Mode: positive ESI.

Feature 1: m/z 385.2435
Big peaks [50-100%]:
183.1492 [C10H19N2O+]
Mid-size peaks [10-50%]:
189.1229 [C8H17N2O3+ (C10H16N2O2 lost)]	197.1290 [C10H17N2O2+ (C8H16N2O3 lost)]	211.1451 [C11H19N2O2+ (C7H14N2O3 lost)]	286.1735
Small peaks [0-10%]:
86.1001	110.0726 [C5H8N3+]	112.1155	138.0711	142.0895	169.1320	184.1499	190.1212	212.1488	261.1006	287.1789	329.9380	385.2432 [C18H33N4O5+ (precursor)]
What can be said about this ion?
Likely formula C18H32N4O5 ([M+H]+, ion C18H33N4O5+). This scan alone may not settle the call. (p = 0.93). Eluted at 2.5 min.
Possible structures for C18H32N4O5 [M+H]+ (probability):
- CC(C)CC(NC(=O)C1CCCN1C(=O)C(N)C(C)C)C(=O)NCC(=O)O (in silico), p=14%
- CCC(C)C(NC(=O)C1CCCN1C(=O)C(N)C(C)C)C(=O)NCC(=O)O (in silico), p=4%
- something else, p=82%

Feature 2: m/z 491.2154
Big peaks [50-100%]:
171.0771 [C7H11N2O3+]	182.0448 [C8H8NO4+]	229.1544 [C11H21N2O3+]
Mid-size peaks [10-50%]:
78.0373 [C2H8NS+]	98.0279	101.0243 [C4H5O3+]	120.0792	120.1061	126.0558 [C6H8NO2+]	144.0831	157.0910	164.0326	183.0466	183.1474	209.0931 [C10H13N2O3+]	261.1236 [C14H17N2O3+]	263.0679	341.2340
Annotation?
Likely formula C20H34N4O8S ([M+H]+, ion C20H35N4O8S+). This scan alone may not settle the call. (p = 0.88). Eluted at 1.3 min.

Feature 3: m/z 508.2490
Big peaks [50-100%]:
110.0721 [C5H8N3+]	227.1142
Mid-size peaks [10-50%]:
86.0959 [C5H12N+]	209.1031	261.1194 [C9H17N4O5+]	280.0950 [C12H14N3O5+]	283.1061	391.2063	419.2021 [C19H27N6O5+ (C3H7NO2 lost)]	508.2497 [C22H34N7O7+ (precursor)]
Small peaks [0-10%]:
111.0773	166.0604	251.0847	254.1516 [C12H20N3O3+]	335.0962 [C14H15N4O6+ (C8H19N3O lost)]	373.2000	393.2242 [C18H29N6O4+ (C4H5NO3 lost)]	437.2131 [C19H29N6O6+ (C3H5NO lost)]
Annotation?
Likely formula C22H33N7O7 ([M+H]+, ion C22H34N7O7+). (p = 0.88). Eluted at 1.7 min.
Possible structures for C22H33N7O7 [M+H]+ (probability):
- CC(C)CC(NC(=O)CNC(=O)C1CCC(=O)N1)C(=O)NC(Cc1cnc[nH]1)C(=O)NC(C)C(=O)O (in silico), p=7%
- CCC(C)C(NC(=O)CNC(=O)C1CCC(=O)N1)C(=O)NC(Cc1cnc[nH]1)C(=O)NC(C)C(=O)O (in silico), p=5%
- something else, p=88%

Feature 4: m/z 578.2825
Big peaks [50-100%]:
185.0893	229.1532 [C11H21N2O3+]	331.1595
Mid-size peaks [10-50%]:
149.0280 [C5H9O3S+]	175.1072 [C7H15N2O3+]	181.0993	217.1324	230.1606	259.0732	260.0864	267.1368	268.1327	332.1230	350.1428	362.0698 [C12H16N3O8S+]	376.1858	428.2117	429.2175
Which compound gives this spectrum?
Likely formula C24H43N5O9S ([M+H]+, ion C24H44N5O9S+). This scan alone may not settle the call. (p = 0.71). Eluted at 2.5 min.

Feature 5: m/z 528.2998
Big peaks [50-100%]:
183.1486	211.1441 [C11H19N2O2+]	217.1172
Mid-size peaks [10-50%]:
83.9343	86.0989	106.0494 [C3H8NO3+]	171.1142 [C8H15N2O2+]	184.1525	199.1021 [C4H15N4O5+]	218.1196	244.1660 [C11H22N3O3+]	266.1876 [C14H24N3O2+]	268.1639	288.1892	312.1864 [C10H26N5O6+]	318.1668	441.1878	459.1886
Which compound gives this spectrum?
Likely formula C24H41N5O8 ([M+H]+, ion C24H42N5O8+). Likely class: Polypeptides. This scan alone may not settle the call. (p = 0.87). Eluted at 2.0 min.
Possible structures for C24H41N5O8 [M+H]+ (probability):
- CC(C)CC(NC(=O)C1CCCN1)C(=O)NC(C(=O)N1CCCC1C(=O)NC(C(=O)O)C(C)O)C(C)O (in silico), p=10%
- CCC(C)C(NC(=O)C1CCCN1)C(=O)NC(C(=O)N1CCCC1C(=O)NC(C(=O)O)C(C)O)C(C)O (in silico), p=4%
- something else, p=86%

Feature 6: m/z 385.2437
Big peaks [50-100%]:
183.1490 [C10H19N2O+]	286.1743 [C13H24N3O4+ (C5H9NO lost)]
Mid-size peaks [10-50%]:
86.0999	116.0688	129.1252	169.1363	182.8785	184.1485	189.1218	197.0940 [C9H13N2O3+ (C9H20N2O2 lost)]	197.1306 [C10H17N2O2+ (C8H16N2O3 lost)]	211.1450 [C11H19N2O2+ (C7H14N2O3 lost)]	212.1445 [C15H18N+ (C3H15N3O5 lost)]	217.1137	229.1571	287.1799	313.9209	351.1164
Which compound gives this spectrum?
Best ion formula, uncertain: C18H33N4O5+. (p = 0.55). Eluted at 2.0 min.

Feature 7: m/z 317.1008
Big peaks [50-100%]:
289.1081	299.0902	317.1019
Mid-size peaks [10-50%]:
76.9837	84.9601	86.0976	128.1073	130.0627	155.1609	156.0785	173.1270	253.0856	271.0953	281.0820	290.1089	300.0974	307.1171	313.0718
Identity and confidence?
Precursor loses H2O to 299.0902, CO to 289.1081, CH2O2 to 271.0953, CH2O2 + H2O to 253.0856. Fragments with one fitting formula: 86.0976 C5H12N+. No formula scored well. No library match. Eluted at 1.8 min.

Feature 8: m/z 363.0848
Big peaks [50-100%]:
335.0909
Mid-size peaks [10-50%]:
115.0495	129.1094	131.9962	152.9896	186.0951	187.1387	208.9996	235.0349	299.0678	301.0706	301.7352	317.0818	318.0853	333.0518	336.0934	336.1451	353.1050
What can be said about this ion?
Best ion formula, uncertain: C21H15O6+. This scan alone may not settle the call. Some main peaks are unassigned, so the spectrum may be mixed. Eluted at 1.6 min.

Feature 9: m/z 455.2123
Big peaks [50-100%]:
261.1222
Mid-size peaks [10-50%]:
136.0762 [C8H10NO+]	169.1339 [C9H17N2O+]	197.1290 [C10H17N2O2+]	215.1368	262.1263
Small peaks [0-10%]:
107.0533	119.0540	137.0802	155.0832 [C7H11N2O2+]	167.0800	181.0992 [C9H13N2O2+]	196.0656	198.1328	213.0870 [C9H13N2O4+]	215.1700	233.1277	453.2261
What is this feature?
Likely formula C20H30N4O8 ([M+H]+, ion C20H31N4O8+). (p = 0.84). Eluted at 1.6 min.
Possible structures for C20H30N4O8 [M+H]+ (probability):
- CC(C)C(NC(=O)C1CCCN1C(=O)C(CCC(=O)O)NC(=O)C1CCC(=O)N1)C(=O)O (in silico), p=13%
- something else, p=87%

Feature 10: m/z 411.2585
Big peaks [50-100%]:
213.1232 [C10H17N2O3+ (C10H18N2O2 lost)]
Mid-size peaks [10-50%]:
116.0712 [C5H10NO2+]	214.1257
Small peaks [0-10%]:
84.9628	117.0776	169.1379	171.1481 [C9H19N2O+]	171.1790	172.1543	183.1465	187.0093	197.1284 [C10H17N2O2+]	199.1419	203.0832	233.0793	282.1365	298.1728	316.1874
What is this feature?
Likely CC(C)C(N)C(=O)NC(C(=O)N1CCCC1C(=O)N1CCCC1C(=O)O)C(C)C or a close isomer (C20H34N4O5, [M+H]+). (p = 0.75). Eluted at 1.8 min.
Possible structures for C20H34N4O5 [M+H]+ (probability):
- CC(C)C(N)C(=O)NC(C(=O)N1CCCC1C(=O)N1CCCC1C(=O)O)C(C)C, p=75%
- something else, p=25%

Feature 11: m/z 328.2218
Big peaks [50-100%]:
86.0965 [C5H12N+]	116.0709 [C5H10NO2+]	185.1647 [C10H21N2O+ (C6H9NO3 lost)]
Mid-size peaks [10-50%]:
84.0465 [C4H6NO+]	117.0784	141.1020 [C7H13N2O+ (C9H17NO3 lost)]	197.1273 [C10H17N2O2+ (C6H13NO2 lost)]	211.1072 [C10H15N2O3+ (C6H15NO lost)]
Small peaks [0-10%]:
92.0587	106.0524	130.0734	143.1221	211.1390	213.1587 [C11H21N2O2+ (C5H9NO2 lost)]	226.0706	229.1624	239.0704	315.0525
Annotation?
Likely formula C16H29N3O4 ([M+H]+, ion C16H30N3O4+). (p = 0.75). Eluted at 1.6 min.
Possible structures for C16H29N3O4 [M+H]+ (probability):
- Ile-Val-Pro, CCC(C)C(N)C(=O)NC(C(=O)N1CCCC1C(=O)O)C(C)C, p=20%
- Leu-Val-Pro, CC(C)CC(N)C(=O)NC(C(=O)N1CCCC1C(=O)O)C(C)C, p=15%
- Val-Ile-Pro, CCC(C)C(NC(=O)C(N)C(C)C)C(=O)N1CCCC1C(=O)O, p=15%
- Val-Leu-Pro, CC(C)CC(NC(=O)C(N)C(C)C)C(=O)N1CCCC1C(=O)O, p=7%
- something else, p=43%

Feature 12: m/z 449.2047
Big peaks [50-100%]:
104.0538 [C4H10NS+]	130.0860 [C6H12NO2+]
Mid-size peaks [10-50%]:
112.0780 [C6H10NO+]	116.0718 [C5H10NO2+]	117.0723	141.0660 [C6H9N2O2+]	157.0933	159.0776 [C6H11N2O3+]	175.1068 [C7H15N2O3+]	185.0921 [C8H13N2O3+]	199.1018 [C8H15N4S+]	203.1017 [C8H15N2O4+]	229.1899 [C12H25N2O2+]	247.1108 [C10H19N2O3S+]	248.1057 [C9H18N3O3S+]	286.0669 [C10H12N3O7+ (C8H21NS lost)]	350.1311	447.2885
What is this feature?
Best ion formula, uncertain: C18H33N4O7S+. (p = 0.58). Eluted at 1.9 min.
Possible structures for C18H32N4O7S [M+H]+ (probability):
- CSCCC(NC(=O)C(NC(=O)C(N)C(C)O)C(C)O)C(=O)N1CCCC1C(=O)O, p=38%
- something else, p=62%

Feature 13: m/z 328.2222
Big peaks [50-100%]:
86.0976 [C5H12N+]	116.0711 [C5H10NO2+]	185.1649 [C10H21N2O+ (C6H9NO3 lost)]
Mid-size peaks [10-50%]:
213.1591 [C11H21N2O2+ (C5H9NO2 lost)]	229.1544 [C11H21N2O3+ (C5H9NO lost)]
Small peaks [0-10%]:
87.1015	107.0507 [C7H7O+]	113.1162	114.0921 [C6H12NO+]	142.0089	149.1075 [C9H13N2+ (C7H17NO4 lost)]	158.9550	186.1694	195.1174 [C15H15+ (CH15N3O4 lost)]	211.1051	271.1040	279.0397	296.7729
What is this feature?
Likely formula C16H29N3O4 ([M+H]+, ion C16H30N3O4+). Likely class: Carboxylic acids and derivatives. (p = 0.82). Eluted at 2.1 min.
Possible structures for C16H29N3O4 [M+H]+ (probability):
- Ile-Val-Pro, CCC(C)C(N)C(=O)NC(C(=O)N1CCCC1C(=O)O)C(C)C, p=19%
- Val-Leu-Pro, CC(C)CC(NC(=O)C(N)C(C)C)C(=O)N1CCCC1C(=O)O, p=12%
- Val-Ile-Pro, CCC(C)C(NC(=O)C(N)C(C)C)C(=O)N1CCCC1C(=O)O, p=12%
- Leu-Val-Pro, CC(C)CC(N)C(=O)NC(C(=O)N1CCCC1C(=O)O)C(C)C, p=11%
- something else, p=46%

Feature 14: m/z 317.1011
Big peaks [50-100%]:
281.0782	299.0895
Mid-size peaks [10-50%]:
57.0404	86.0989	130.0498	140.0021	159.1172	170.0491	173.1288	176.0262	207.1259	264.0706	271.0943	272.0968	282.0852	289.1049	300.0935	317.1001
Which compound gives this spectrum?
Precursor loses H2O to 299.0895, CO to 289.1049, CH2O2 to 271.0943. No formula scored well. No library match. Eluted at 2.3 min.

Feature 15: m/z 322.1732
Big peaks [50-100%]:
120.0813 [C8H10N+]
Mid-size peaks [10-50%]:
103.0557 [C8H7+]	121.0850	136.0742	223.1038
Small peaks [0-10%]:
104.0527	105.0731	110.0672	126.0535	137.0802	147.0417 [C4H7N2O4+ (C12H17N lost)]	158.0629	183.9770	198.9991	200.0155	203.0351	287.0730	303.0952
What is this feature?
Likely formula C16H23N3O4 ([M+H]+, ion C16H24N3O4+). This scan alone may not settle the call. (p = 0.77). Eluted at 1.3 min.

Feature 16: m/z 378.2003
Big peaks [50-100%]:
136.0763 [C8H10NO+]
Mid-size peaks [10-50%]:
116.0714 [C5H10NO2+]	137.0791	190.1213	235.1441 [C13H19N2O2+ (C6H9NO3 lost)]
Small peaks [0-10%]:
56.9758	83.9816	91.0572	110.0711 [C5H8N3+]	117.0732	119.0500 [C8H7O+]	130.0416	176.0822 [C9H10N3O+]	219.1099	221.1028	236.1440	249.0978	315.0708
Annotation?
Likely Tyr-Val-Pro, CC(C)C(NC(=O)C(N)Cc1ccc(O)cc1)C(=O)N1CCCC1C(=O)O or a close isomer (C19H27N3O5, [M+H]+). (p = 0.76). Eluted at 1.8 min.
Possible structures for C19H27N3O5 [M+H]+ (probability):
- Tyr-Val-Pro, CC(C)C(NC(=O)C(N)Cc1ccc(O)cc1)C(=O)N1CCCC1C(=O)O, p=76%
- something else, p=24%

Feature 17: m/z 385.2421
Big peaks [50-100%]:
183.1483 [C10H19N2O+]	286.1763 [C13H24N3O4+ (C5H9NO lost)]
Mid-size peaks [10-50%]:
70.0686	98.0635	145.0956	155.0792	164.1056	169.1289	173.1291 [C8H17N2O2+]	184.1517	187.1070 [C8H15N2O3+ (C10H18N2O2 lost)]	189.1213	208.1513	211.1073 [C10H15N2O3+ (C8H18N2O2 lost)]	211.1447 [C11H19N2O2+ (C7H14N2O3 lost)]	229.1586 [C16H21O+ (C2H12N4O4 lost)]	289.1101	335.0931
What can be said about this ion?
Best ion formula, uncertain: C18H33N4O5+. The call may need more than this one scan. (p = 0.61). Eluted at 1.4 min.

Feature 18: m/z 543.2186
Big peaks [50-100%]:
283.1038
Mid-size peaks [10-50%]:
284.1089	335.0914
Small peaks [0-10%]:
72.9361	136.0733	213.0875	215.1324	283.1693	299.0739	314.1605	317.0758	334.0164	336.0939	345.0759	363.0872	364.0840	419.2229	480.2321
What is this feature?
Composition C28H32N4NaO6+; not identified further. This scan alone may not settle the call. (p = 0.96). Eluted at 1.4 min.

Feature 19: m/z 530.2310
Big peaks [50-100%]:
530.2342 [C22H33N7NaO7+ (precursor)]
Mid-size peaks [10-50%]:
158.9826	171.0750	183.1610 [C9H19N4+]	231.7489	317.7079	322.1350	323.1453	398.1145	413.2407 [C19H33N4O6+ (C3N3NaO lost)]	441.1860	450.2334	459.1952	460.2000
Small peaks [0-10%]:
139.9814 [CH2NO7+]	204.1441 [C7H18N5O2+]	265.1215	337.0751 [C11H14N4NaO7+ (C11H19N3 lost)]
Annotation?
Best ion formula, uncertain: C22H33N7NaO7+. This ion alone may not settle the call. (p = 0.52). Eluted at 2.5 min.

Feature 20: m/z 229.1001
Big peaks [50-100%]:
125.0722 [C6H9N2O+ (C4H8OS lost)]	181.0972 [C9H13N2O2+ (CH4S lost)]
Mid-size peaks [10-50%]:
153.1029 [C8H13N2O+ (C2H4OS lost)]
Small peaks [0-10%]:
84.0436 [C4H6NO+ (C6H11NOS lost)]	84.0563	84.0855	90.9898	98.0603	111.0612	126.0729	130.0801	145.0669	154.1029	160.9109	161.9211	182.0988	185.9044	198.9177
Identity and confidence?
[M+H]+ of C10H16N2O2S; a weak lead is cyclo(methionylpropyl), CSCCC1NC(=O)C2CCCN2C1=O or something close to it. (p = 0.57). Eluted at 2.6 min.
Possible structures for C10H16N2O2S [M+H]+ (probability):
- cyclo(methionylpropyl), CSCCC1NC(=O)C2CCCN2C1=O, p=57%
- something else, p=43%

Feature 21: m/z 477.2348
Big peaks [50-100%]:
229.1549 [C11H21N2O3+]
Mid-size peaks [10-50%]:
124.0402 [C6H6NO2+]	150.0547 [C8H8NO2+]	151.0619	157.0978 [C7H13N2O2+]	167.0825 [C8H11N2O2+]	168.0644	168.0928	185.0926 [C8H13N2O3+]	214.0538 [C9H12NO3S+]	230.1595	235.0642	237.1234 [C12H17N2O3+]	249.0862	281.0741	338.1693 [C16H24N3O5+ (C4H13NO2S lost)]	378.1248	379.1305
Annotation?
Likely formula C20H36N4O7S ([M+H]+, ion C20H37N4O7S+). This scan alone may not settle the call. (p = 0.71). Eluted at 1.9 min.

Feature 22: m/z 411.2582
Big peaks [50-100%]:
213.1232 [C10H17N2O3+ (C10H18N2O2 lost)]
Mid-size peaks [10-50%]:
116.0719 [C5H10NO2+]	182.0380	199.1440 [C10H19N2O2+]	214.1272
Small peaks [0-10%]:
110.0787	120.0799 [C8H10N+]	126.9948	145.0668 [C10H9O+]	163.1604	181.0935 [C4H13N4O4+]	191.0679 [C6H11N2O5+]	197.1320 [C15H17+]	203.0151	216.9232	238.0769	282.9851	307.1076
What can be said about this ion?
[M+H]+ of C20H34N4O5; a weak lead is CC(C)C(N)C(=O)NC(C(=O)N1CCCC1C(=O)N1CCCC1C(=O)O)C(C)C or something close to it. This scan alone may not settle the call. (p = 0.58). Eluted at 2.5 min.
Possible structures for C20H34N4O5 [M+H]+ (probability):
- CC(C)C(N)C(=O)NC(C(=O)N1CCCC1C(=O)N1CCCC1C(=O)O)C(C)C, p=58%
- something else, p=42%

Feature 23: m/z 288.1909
Big peaks [50-100%]:
86.0986 [C5H12N+]
Mid-size peaks [10-50%]:
87.0990	118.0876 [C5H12NO2+ (C8H14N2O2 lost)]	129.1026 [C6H13N2O+ (C7H13NO3 lost)]	143.1174 [C7H15N2O+ (C6H11NO3 lost)]	175.1068 [C7H15N2O3+ (C6H11NO lost)]
Small peaks [0-10%]:
84.0855	109.0612 [C2H9N2O3+ (C11H17NO lost)]	116.0731	121.0424	133.8802	149.1074 [C9H13N2+ (C4H13NO4 lost)]	153.0928 [C9H13O2+ (C4H13N3O2 lost)]	165.1215	186.1593 [C9H20N3O+ (C4H6O3 lost)]	193.0597	212.1482	279.0944
Annotation?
Likely formula C13H25N3O4 ([M+H]+, ion C13H26N3O4+). This scan alone may not settle the call. (p = 0.81). Eluted at 2.0 min.
Possible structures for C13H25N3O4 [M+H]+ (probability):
- Leu-Gly-Val, CC(C)CC(N)C(=O)NCC(=O)NC(C(=O)O)C(C)C, p=17%
- Gly-Ile-Val, CCC(C)C(NC(=O)CN)C(=O)NC(C(=O)O)C(C)C, p=13%
- Gly-Leu-Val, CC(C)CC(NC(=O)CN)C(=O)NC(C(=O)O)C(C)C, p=8%
- Ile-Gly-Val, CCC(C)C(N)C(=O)NCC(=O)NC(C(=O)O)C(C)C, p=3%
- something else, p=59%

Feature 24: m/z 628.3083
Big peaks [50-100%]:
244.1658 [C11H22N3O3+]
Mid-size peaks [10-50%]:
84.0863	104.0541 [C4H10NS+]	129.1037 [C6H13N2O+]	147.0851 [C7H15OS+]	147.1124 [C6H15N2O2+]	226.1549 [C11H20N3O2+]	245.1697	314.1184	315.1986	316.1168	357.1584	385.1553	625.0324	628.3090 [C27H46N7O8S+ (precursor)]
Small peaks [0-10%]:
227.1461	332.0900	357.0794
What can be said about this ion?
Best ion formula, uncertain: C27H46N7O8S+. This scan alone may not settle the call. (p = 0.64). Eluted at 1.4 min.
Possible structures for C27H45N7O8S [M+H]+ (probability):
- CSCCC(NC(=O)C(C)NC(=O)C1CCC(=O)N1)C(=O)NC(C)C(=O)N1CCCC1C(=O)NC(CCCCN)C(=O)O (in silico), p=11%
- something else, p=89%

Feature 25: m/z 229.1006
Big peaks [50-100%]:
181.0974 [C9H13N2O2+ (CH4S lost)]
Mid-size peaks [10-50%]:
125.0716 [C6H9N2O+ (C4H8OS lost)]	126.0745	153.1033 [C8H13N2O+ (C2H4OS lost)]	182.1006
Small peaks [0-10%]:
80.0520	87.0255 [C4H7S+ (C6H10N2O2 lost)]	96.0510	97.0766 [C5H9N2+ (C5H8O2S lost)]	98.0644	109.0800	114.0534	130.9546	131.0069	136.9638	153.0674 [C7H9N2O2+ (C3H8S lost)]	154.1071	179.0801 [C9H11N2O2+ (CH6S lost)]
Annotation?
[M+H]+ of C10H16N2O2S; a weak lead is cyclo(methionylpropyl), CSCCC1NC(=O)C2CCCN2C1=O or something close to it. (p = 0.54). Eluted at 2.2 min.
Possible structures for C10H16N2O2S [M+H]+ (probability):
- cyclo(methionylpropyl), CSCCC1NC(=O)C2CCCN2C1=O, p=54%
- something else, p=46%

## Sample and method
Source: Staphylococcus aureus
Acquired on: maxis
Preparation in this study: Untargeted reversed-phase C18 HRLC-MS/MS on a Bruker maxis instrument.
Medium: CA-MHB
Data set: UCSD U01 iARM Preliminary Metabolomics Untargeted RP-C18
